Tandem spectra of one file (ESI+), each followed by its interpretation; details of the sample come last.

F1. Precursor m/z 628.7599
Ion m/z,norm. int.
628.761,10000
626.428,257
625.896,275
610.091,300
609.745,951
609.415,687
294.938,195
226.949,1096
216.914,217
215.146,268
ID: Likely inorganic or metal-containing ion. This scan alone may not settle the call. (p = 0.60). Retention time: 9.4 min.

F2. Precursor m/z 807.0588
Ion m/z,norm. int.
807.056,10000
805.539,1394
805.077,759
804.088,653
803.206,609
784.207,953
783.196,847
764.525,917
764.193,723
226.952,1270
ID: Formula: undetermined. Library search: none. Retention time: 9.4 min.

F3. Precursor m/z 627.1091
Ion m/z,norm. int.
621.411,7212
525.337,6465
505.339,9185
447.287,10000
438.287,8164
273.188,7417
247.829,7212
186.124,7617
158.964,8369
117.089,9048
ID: Tentative composition C20H29N4O15P2+. Much of the strong signal is not assigned to this ion. Retention time: 9.5 min.

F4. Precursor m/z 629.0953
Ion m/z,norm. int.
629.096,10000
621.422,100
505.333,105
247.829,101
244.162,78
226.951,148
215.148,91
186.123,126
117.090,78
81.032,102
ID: Likely inorganic or metal-containing ion. This scan alone may not settle the call. (p = 0.51). Retention time: 9.5 min.

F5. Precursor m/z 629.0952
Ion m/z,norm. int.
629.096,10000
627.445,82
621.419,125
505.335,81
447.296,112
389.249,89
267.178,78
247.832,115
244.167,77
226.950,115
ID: Likely inorganic or metal-containing ion. This scan alone may not settle the call. (p = 0.59). Retention time: 9.5 min.

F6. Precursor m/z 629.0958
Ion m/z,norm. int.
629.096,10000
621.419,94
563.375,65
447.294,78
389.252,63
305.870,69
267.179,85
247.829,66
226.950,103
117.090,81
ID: Likely inorganic or metal-containing ion. This scan alone may not settle the call. (p = 0.51). Retention time: 9.5 min.

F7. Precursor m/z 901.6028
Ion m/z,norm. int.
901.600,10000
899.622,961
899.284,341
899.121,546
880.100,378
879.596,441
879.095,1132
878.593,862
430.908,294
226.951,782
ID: Formula: undetermined. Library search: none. Retention time: 9.5 min.

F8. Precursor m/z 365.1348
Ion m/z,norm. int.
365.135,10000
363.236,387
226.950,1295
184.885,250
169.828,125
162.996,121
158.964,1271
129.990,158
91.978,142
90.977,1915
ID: Tentative composition C20H22NaO5+. This scan alone may not settle the call. Retention time: 9.6 min.

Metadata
Sample origin: Homo sapiens
Acquired on: maXis
Study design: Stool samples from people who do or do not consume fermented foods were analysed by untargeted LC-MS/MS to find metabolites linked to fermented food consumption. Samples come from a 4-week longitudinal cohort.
Material: feces
Study: Danone fermentation study
